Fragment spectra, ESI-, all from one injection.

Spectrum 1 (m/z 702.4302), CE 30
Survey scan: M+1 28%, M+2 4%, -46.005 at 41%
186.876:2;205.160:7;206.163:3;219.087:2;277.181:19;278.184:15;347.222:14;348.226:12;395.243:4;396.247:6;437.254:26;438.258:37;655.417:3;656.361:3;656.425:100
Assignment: Composition C40H61O10-; not identified further. What was isolated is the M+1 isotope of that ion. RT = 289 s

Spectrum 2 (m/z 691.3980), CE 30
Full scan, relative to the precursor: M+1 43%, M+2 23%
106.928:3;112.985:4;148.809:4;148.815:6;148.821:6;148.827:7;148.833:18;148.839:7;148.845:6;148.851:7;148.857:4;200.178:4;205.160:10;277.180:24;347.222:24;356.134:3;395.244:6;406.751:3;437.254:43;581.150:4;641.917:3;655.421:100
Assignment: Likely formula C39H60O8 ([M+Cl]-, ion C39H60ClO8-). Confidence 0.82. RT = 289 s.
Ranked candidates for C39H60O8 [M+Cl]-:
  CC(C)(C)c1cc(CCC(=O)OCC(CO)(CO)COC(=O)CCc2cc(C(C)(C)C)c(O)c(C(C)(C)C)c2)cc(C(C)(C)C)c1O (0.50)
  CC(C)(C)c1cc(CCC(=O)OCOCCCOCOC(=O)CCc2cc(C(C)(C)C)c(O)c(C(C)(C)C)c2)cc(C(C)(C)C)c1O (0.03)
  CC(COCOC(=O)CCc1cc(C(C)(C)C)c(O)c(C(C)(C)C)c1)OCOC(=O)CCc1cc(C(C)(C)C)c(O)c(C(C)(C)C)c1 (0.03)
  not listed (0.44)
Peak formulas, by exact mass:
  655.421 C39H59O8- loss of HCl
  437.254 C24H37O7-
  395.244 C22H35O6-
  347.222 C21H31O4-
  277.180 C17H25O3-
  205.160 C14H21O-

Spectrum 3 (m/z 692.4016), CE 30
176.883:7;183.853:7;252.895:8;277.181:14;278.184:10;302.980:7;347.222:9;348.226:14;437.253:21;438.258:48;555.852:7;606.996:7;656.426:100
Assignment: Likely formula C39H60O8 ([M+Cl]-, ion C39H60ClO8-). What was isolated is the M+1 isotope of that ion. Confidence 0.77. RT = 290 s

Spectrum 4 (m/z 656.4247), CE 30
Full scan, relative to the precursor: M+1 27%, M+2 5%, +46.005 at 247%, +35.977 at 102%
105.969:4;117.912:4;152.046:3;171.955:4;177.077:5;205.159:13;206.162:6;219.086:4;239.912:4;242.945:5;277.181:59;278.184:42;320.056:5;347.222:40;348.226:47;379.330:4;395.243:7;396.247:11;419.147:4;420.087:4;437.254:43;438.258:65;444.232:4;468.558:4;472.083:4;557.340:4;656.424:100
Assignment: Composition C39H59O8-; not identified further. What was isolated is the M+1 isotope of that ion. RT = 290 s

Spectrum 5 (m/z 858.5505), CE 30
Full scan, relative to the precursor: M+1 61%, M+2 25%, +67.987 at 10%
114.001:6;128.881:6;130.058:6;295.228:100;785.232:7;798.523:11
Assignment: Likely the lipid PC 36:4;O2 (C44H80NO10P, [M+HCOO]-). A better scan would help confirm this. Confidence 0.73. RT = 291 s.
Peak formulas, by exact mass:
  295.228 C18H31O3-

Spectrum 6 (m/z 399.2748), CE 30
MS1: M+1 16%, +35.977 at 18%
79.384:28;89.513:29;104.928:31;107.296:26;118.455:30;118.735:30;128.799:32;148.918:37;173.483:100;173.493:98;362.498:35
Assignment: Best ion formula, uncertain: C22H39O6-. A better scan would help confirm this. Much of the strong signal is not assigned to this ion. RT = 291 s

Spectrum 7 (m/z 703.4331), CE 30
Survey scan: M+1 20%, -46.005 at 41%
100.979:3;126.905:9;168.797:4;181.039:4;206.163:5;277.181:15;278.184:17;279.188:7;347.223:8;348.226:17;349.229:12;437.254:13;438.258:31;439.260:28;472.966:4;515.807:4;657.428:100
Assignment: Best ion formula, uncertain: C40H61O10-. What was isolated is the M+2 isotope of that ion. RT = 291 s

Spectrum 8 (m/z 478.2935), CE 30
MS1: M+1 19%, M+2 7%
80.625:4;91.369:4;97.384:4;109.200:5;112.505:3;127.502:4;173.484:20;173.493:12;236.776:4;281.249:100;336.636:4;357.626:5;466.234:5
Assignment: Likely the lipid LPE 18:1 (C23H46NO7P, [M-H]-). Confidence 0.81. RT = 291 s.
Peak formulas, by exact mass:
  281.249 C18H33O2- loss of C5H12NO5P

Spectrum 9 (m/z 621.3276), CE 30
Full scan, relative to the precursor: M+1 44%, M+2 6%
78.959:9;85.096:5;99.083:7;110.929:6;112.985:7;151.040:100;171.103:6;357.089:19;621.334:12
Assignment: Best ion formula, uncertain: C33H49O11-. A better scan would help confirm this. Confidence 0.75. RT = 292 s.
Peak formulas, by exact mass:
  621.334 precursor
  171.103 C9H15O3-
  151.040 C8H7O3-

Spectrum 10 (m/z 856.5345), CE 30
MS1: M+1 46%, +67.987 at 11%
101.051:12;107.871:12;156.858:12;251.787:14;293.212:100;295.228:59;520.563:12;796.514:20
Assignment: Likely formula C44H78NO10P ([M+HCOO]-, ion C45H79NO12P-). Likely class: Glycerophospholipids. Confidence 0.82. RT = 293 s.
Ranked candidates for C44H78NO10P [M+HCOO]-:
  CCCCCC=CCC1OC1CCCCCCCC(=O)OCC(COP(=O)([O-])OCC[N+](C)(C)C)OC(=O)CCCCCCCCc1oc(CCC)c(C)c1C (0.10)
  CCCCCC1OC1CC=CCCCCCCCC(=O)OCC(COP(=O)([O-])OCC[N+](C)(C)C)OC(=O)CCCCCCCCc1oc(CCC)c(C)c1C (0.04)
  CCCCCC=CCC1OC1CCCCCCCC(=O)OC(COC(=O)CCCCCCCCc1oc(CCC)c(C)c1C)COP(=O)([O-])OCC[N+](C)(C)C (0.04)
  not listed (0.82)
Peak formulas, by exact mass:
  796.514 C43H75NO10P- loss of C2H4O2
  295.228 C18H31O3-
  293.212 C18H29O3-

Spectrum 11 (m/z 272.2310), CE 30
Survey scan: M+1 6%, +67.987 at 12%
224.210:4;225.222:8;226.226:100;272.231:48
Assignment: Composition C16H31O3-; not identified further. What was isolated is the M+1 isotope of that ion. RT = 294 s

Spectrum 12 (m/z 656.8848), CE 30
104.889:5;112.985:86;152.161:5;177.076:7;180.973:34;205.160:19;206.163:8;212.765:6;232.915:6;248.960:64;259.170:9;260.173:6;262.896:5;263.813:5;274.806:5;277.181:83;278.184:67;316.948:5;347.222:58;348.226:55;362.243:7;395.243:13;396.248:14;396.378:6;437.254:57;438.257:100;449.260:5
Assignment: Reads as inorganic or metal-containing ion. A better scan would help confirm this. Confidence 0.78. The spectrum may be mixed. RT = 294 s

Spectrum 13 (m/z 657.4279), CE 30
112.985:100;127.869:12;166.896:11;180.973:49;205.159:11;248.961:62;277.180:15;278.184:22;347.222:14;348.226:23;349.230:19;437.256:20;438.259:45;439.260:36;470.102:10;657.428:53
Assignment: Best ion formula, uncertain: C39H59O8-. What was isolated is the M+2 isotope of that ion. The spectrum may be mixed. RT = 294 s

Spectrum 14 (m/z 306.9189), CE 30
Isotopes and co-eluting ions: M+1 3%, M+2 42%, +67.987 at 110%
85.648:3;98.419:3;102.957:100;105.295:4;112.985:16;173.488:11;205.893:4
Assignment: Reads as inorganic or metal-containing ion. A better scan would help confirm this. Confidence 0.78. RT = 296 s

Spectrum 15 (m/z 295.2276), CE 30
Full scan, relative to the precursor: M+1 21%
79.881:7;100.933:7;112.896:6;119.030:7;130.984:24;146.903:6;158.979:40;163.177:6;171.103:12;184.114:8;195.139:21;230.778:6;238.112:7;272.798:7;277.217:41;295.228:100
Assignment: Composition C18H31O3-; not identified further. Possibly formed in the source. RT = 296 s

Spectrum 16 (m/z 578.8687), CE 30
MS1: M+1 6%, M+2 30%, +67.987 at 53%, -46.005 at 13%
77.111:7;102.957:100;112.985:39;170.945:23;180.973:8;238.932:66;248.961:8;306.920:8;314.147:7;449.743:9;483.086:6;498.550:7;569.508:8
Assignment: Reads as inorganic or metal-containing ion. Confidence 0.80. RT = 296 s

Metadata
Source: Helicoverpa armigera
Mass spectrometer: Thermo Fusion Tribrid Orbitrap
Sample: treatment: artificial diet (control); material: whole larvae; time: early response (0.5-6 h); medium: artificial diet; method: negative mode; sample source: Early
Data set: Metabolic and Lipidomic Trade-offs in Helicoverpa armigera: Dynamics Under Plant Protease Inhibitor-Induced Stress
